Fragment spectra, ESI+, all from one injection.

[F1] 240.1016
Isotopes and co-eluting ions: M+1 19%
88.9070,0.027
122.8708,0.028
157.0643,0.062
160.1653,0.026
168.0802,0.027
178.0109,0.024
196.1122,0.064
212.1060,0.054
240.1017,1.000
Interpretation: Ion formula probably C15H14NO2+. Estimated probability 0.70. tR 189 s. Collision energy 50.
Possible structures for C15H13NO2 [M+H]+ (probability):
3-(2,3-dihydro-1H-inden-5-yl)pyridine-4-carboxylic acid, O=C(O)c1ccncc1-c1ccc2c(c1)CCC2: 11%
4-(2,3-dihydro-1H-inden-5-yl)pyridine-3-carboxylic acid, O=C(O)c1cnccc1-c1ccc2c(c1)CCC2: 4%
something else: 85%
Annotated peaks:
240.1017: C15H14NO2+ (precursor)
212.1060: C14H14NO+ loss of CO
196.1122: C14H14N+ loss of CO2
168.0802: C12H10N+ loss of C3H4O2
157.0643: C11H9O+ loss of C4H5NO

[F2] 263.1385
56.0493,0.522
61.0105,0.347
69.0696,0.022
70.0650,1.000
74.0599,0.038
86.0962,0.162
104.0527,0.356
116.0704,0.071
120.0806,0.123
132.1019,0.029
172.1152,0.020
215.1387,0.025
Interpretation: Ion formula probably C14H19N2O3+. May be an in-source fragment. Estimated probability 0.84. The spectrum may be mixed. tR 190 s. Collision energy 50.
Annotated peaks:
120.0806: C8H10N+ loss of C6H9NO3
116.0704: C5H10NO2+ loss of C9H9NO
86.0962: C5H12N+ loss of C9H7NO3
70.0650: C4H8N+ loss of C10H11NO3
56.0493: C3H6N+

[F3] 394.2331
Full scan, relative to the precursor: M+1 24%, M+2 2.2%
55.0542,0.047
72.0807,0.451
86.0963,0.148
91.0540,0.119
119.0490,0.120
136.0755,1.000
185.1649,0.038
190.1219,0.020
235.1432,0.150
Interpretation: [M+H]+ of C20H31N3O5; a weak lead is Tyr-Val-Leu, CC(C)CC(NC(=O)C(NC(=O)C(N)Cc1ccc(O)cc1)C(C)C)C(=O)O or something close to it. Estimated probability 0.52. tR 190 s. Collision energy 50.
Possible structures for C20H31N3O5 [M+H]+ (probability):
Tyr-Val-Leu, CC(C)CC(NC(=O)C(NC(=O)C(N)Cc1ccc(O)cc1)C(C)C)C(=O)O: 25%
Tyr-Val-Ile, CCC(C)C(NC(=O)C(NC(=O)C(N)Cc1ccc(O)cc1)C(C)C)C(=O)O: 7%
something else: 68%
Annotated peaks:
235.1432: C13H19N2O2+ loss of C7H13NO3
136.0755: C8H10NO+
119.0490: C8H7O+
91.0540: C7H7+
86.0963: C5H12N+
72.0807: C4H10N+
55.0542: C4H7+

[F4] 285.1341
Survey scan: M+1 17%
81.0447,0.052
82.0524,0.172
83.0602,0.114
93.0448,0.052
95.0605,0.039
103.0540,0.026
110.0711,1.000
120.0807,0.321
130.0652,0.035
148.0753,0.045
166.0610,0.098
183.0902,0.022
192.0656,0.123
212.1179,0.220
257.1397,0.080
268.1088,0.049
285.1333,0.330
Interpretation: [M+H]+ of C15H16N4O2; probably CYCLO(-HIS-PHE), O=C1NC(Cc2cnc[nH]2)C(=O)NC1Cc1ccccc1 or a near isomer. Likely class: Carboxylic acids and derivatives. Estimated probability 0.71. tR 190 s. Collision energy 50.
Possible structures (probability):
CYCLO(-HIS-PHE), O=C1NC(Cc2cnc[nH]2)C(=O)NC1Cc1ccccc1 as [M+H]+: 71%
Phe-his, NC(Cc1ccccc1)C(=O)NC(Cc1cnc[nH]1)C(=O)O as [M+H-H2O]+: 9%
something else: 20%
Annotated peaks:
285.1333: C15H17N4O2+ (precursor)
257.1397: C14H17N4O+ loss of CO
212.1179: C13H14N3+ loss of C2H3NO2
166.0610: C7H8N3O2+ loss of C8H9N
148.0753: C9H10NO+ loss of C6H7N3O
120.0807: C8H10N+ loss of C7H7N3O2
110.0711: C5H8N3+ loss of C10H9NO2
93.0448: C5H5N2+ loss of C10H12N2O2
83.0602: C4H7N2+
81.0447: C4H5N2+

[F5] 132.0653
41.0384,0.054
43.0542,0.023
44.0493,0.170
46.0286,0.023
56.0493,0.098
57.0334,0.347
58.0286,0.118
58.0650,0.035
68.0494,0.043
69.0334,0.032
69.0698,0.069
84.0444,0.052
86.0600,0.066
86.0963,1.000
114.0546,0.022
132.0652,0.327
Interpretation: Ion formula C5H10NO3+; adduct and structure open. Much of the strong signal is not assigned to this ion. The spectrum may be mixed. tR 190 s. Collision energy 50.

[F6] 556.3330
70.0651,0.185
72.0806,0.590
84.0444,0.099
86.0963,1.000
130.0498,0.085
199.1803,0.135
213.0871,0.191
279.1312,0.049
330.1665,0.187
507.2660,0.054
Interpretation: Low-mass fragments fit 130.0498 C5H8NO3+, 86.0963 C5H12N+, 84.0444 C4H6NO+, 72.0806 C4H10N+, 70.0651 C4H8N+. No confident formula. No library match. The spectrum may be mixed. tR 190 s. Collision energy 50.

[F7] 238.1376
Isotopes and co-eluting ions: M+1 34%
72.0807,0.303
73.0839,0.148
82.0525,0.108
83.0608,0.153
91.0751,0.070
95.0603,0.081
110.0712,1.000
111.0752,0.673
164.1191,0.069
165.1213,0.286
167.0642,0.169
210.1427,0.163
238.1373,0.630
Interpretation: Precursor loses CO to 210.1427. Low-mass fragments fit 110.0712 C5H8N3+, 95.0603 C5H7N2+, 91.0751 C4H11O2+, 72.0807 C4H10N+. No confident formula. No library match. tR 190 s. Collision energy 50.

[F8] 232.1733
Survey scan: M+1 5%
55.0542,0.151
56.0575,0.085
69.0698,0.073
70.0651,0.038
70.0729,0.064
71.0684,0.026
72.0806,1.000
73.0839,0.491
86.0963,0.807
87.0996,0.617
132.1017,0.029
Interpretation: [M+H]+ of C11H22N2O3; a weak lead is ValylIsoleucine, CCC(C)C(NC(=O)C(N)C(C)C)C(=O)O or something close to it. Likely class: Carboxylic acids and derivatives. What was isolated is the M+1 isotope of that ion. Estimated probability 0.51. tR 191 s. Collision energy 50.

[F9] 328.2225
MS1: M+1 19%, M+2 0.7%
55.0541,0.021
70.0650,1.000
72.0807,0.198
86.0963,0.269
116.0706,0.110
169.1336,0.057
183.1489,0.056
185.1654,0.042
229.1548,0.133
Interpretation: [M+H]+ of C16H29N3O4; a weak lead is CCC(C)C(NC(=O)C1CCCN1C(=O)C(N)C(C)C)C(=O)O or something close to it. Estimated probability 0.52. tR 191 s. Collision energy 50.
Possible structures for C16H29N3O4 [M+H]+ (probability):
Ile-Pro-Val, CCC(C)C(N)C(=O)N1CCCC1C(=O)NC(C(=O)O)C(C)C: 28%
Leu-Pro-Val, CC(C)CC(N)C(=O)N1CCCC1C(=O)NC(C(=O)O)C(C)C: 10%
CCC(C)C(NC(=O)C1CCCN1C(=O)C(N)C(C)C)C(=O)O: 3%
something else: 59%
Annotated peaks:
229.1548: C11H21N2O3+ loss of C5H9NO
185.1654: C10H21N2O+ loss of C6H9NO3
183.1489: C10H19N2O+ loss of C6H11NO3
169.1336: C9H17N2O+ loss of C7H13NO3
116.0706: C5H10NO2+
86.0963: C5H12N+
72.0807: C4H10N+
70.0650: C4H8N+

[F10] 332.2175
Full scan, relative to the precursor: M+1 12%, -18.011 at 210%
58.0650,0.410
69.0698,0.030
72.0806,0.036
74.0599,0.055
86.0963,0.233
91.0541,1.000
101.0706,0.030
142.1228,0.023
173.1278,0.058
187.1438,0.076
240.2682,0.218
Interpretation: C15H30N3O5+; most likely C15H29N3O5 as [M+H]+. No structure assigned. This scan alone may not settle the call. Estimated probability 0.92. tR 191 s. Collision energy 50.
Possible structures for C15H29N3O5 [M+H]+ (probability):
Ile-Thr-Val, CCC(C)C(N)C(=O)NC(C(=O)NC(C(=O)O)C(C)C)C(C)O: 45%
Leu-Thr-Val, CC(C)CC(N)C(=O)NC(C(=O)NC(C(=O)O)C(C)C)C(C)O: 7%
something else: 48%
Annotated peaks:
187.1438: C9H19N2O2+ loss of C6H11NO3
173.1278: C8H17N2O2+ loss of C7H13NO3
91.0541: C7H7+
86.0963: C5H12N+
74.0599: C3H8NO+
58.0650: C3H8N+

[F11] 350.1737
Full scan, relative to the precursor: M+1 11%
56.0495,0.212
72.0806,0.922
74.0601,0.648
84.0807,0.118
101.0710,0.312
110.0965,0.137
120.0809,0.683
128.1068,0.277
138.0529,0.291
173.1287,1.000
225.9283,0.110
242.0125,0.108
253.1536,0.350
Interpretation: Ion formula probably C14H28N3O5S+. Estimated probability 0.57. tR 191 s. Collision energy 50.
Possible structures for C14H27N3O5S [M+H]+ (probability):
Thr-Val-Met, CSCCC(NC(=O)C(NC(=O)C(N)C(C)O)C(C)C)C(=O)O: 30%
something else: 70%
Annotated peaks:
253.1536: C13H21N2O3+ loss of CH7NO2S
173.1287: C8H17N2O2+ loss of C6H11NO3S
128.1068: C7H14NO+
120.0809: C8H10N+
110.0965: C7H12N+
101.0710: C4H9N2O+
84.0807: C5H10N+
74.0601: C3H8NO+
72.0806: C4H10N+
56.0495: C3H6N+

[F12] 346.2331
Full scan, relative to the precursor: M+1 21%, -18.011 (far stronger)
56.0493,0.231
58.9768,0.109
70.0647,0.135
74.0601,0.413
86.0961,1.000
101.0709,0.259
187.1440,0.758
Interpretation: [M+H]+ of C16H31N3O5; a weak lead is Thr-Leu-Ile, CCC(C)C(NC(=O)C(CC(C)C)NC(=O)C(N)C(C)O)C(=O)O or something close to it. Likely class: Polypeptides. Estimated probability 0.52. tR 191 s. Collision energy 50.
Possible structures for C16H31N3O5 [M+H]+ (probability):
Thr-Ile-Ile, CCC(C)C(NC(=O)C(NC(=O)C(N)C(C)O)C(C)CC)C(=O)O: 13%
Thr-Ile-Leu, CCC(C)C(NC(=O)C(N)C(C)O)C(=O)NC(CC(C)C)C(=O)O: 7%
Thr-Leu-Ile, CCC(C)C(NC(=O)C(CC(C)C)NC(=O)C(N)C(C)O)C(=O)O: 5%
something else: 75%
Annotated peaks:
187.1440: C9H19N2O2+ loss of C7H13NO3
101.0709: C4H9N2O+
86.0961: C5H12N+
74.0601: C3H8NO+
70.0647: C4H8N+
56.0493: C3H6N+

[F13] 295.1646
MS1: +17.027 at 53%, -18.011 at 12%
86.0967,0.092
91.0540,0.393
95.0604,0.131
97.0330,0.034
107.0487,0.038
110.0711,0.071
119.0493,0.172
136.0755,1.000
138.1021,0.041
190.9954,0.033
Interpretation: [M+H]+ of C15H22N2O4; a weak lead is H-Tyr-Ile-OH, CCC(C)C(NC(=O)C(N)Cc1ccc(O)cc1)C(=O)O or something close to it. Likely class: Carboxylic acids and derivatives. Estimated probability 0.63. tR 191 s. Collision energy 50.
Possible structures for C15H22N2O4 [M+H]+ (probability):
H-Tyr-Ile-OH, CCC(C)C(NC(=O)C(N)Cc1ccc(O)cc1)C(=O)O: 26%
H-Tyr-Leu-OH, CC(C)CC(NC(=O)C(N)Cc1ccc(O)cc1)C(=O)O: 7%
something else: 67%
Annotated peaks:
136.0755: C8H10NO+ loss of C7H13NO3
119.0493: C8H7O+ loss of C7H16N2O3
95.0604: C5H7N2+
91.0540: C7H7+
86.0967: C5H12N+

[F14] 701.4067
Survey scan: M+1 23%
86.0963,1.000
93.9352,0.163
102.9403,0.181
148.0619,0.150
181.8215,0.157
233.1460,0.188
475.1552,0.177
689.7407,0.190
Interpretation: Low-mass fragments fit 148.0619 C6H6N5+, 86.0963 C5H12N+. No confident formula. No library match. tR 191 s. Collision energy 50.

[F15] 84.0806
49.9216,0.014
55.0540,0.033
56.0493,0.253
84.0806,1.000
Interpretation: C5H10N+; most likely C5H9N as [M+H]+. No structure assigned. Estimated probability 0.84. tR 191 s. Collision energy 50.
Possible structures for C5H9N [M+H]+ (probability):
Pentanenitrile, CCCCC#N: 38%
2-Methylbutyronitrile, CCC(C)C#N: 7%
2-ethyl-3-methyl-2H-azirine, CCC1N=C1C: 3%
something else: 52%
Annotated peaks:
84.0806: C5H10N+ (precursor)
56.0493: C3H6N+ loss of C2H4
55.0540: C4H7+ loss of CH3N

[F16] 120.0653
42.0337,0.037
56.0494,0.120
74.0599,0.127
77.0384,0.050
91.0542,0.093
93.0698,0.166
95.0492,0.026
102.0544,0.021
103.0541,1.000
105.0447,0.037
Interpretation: Ion formula C4H10NO3+; adduct and structure open. The spectrum may be mixed. tR 192 s. Collision energy 50.

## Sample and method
Organism or sample type: Escherichia coli
Instrument: Thermo Orbitrap Exploris 240
Sample metadata: strain: clinical isolate; material: culture supernatant; treatment: untreated growth control; time: 4 h
Project: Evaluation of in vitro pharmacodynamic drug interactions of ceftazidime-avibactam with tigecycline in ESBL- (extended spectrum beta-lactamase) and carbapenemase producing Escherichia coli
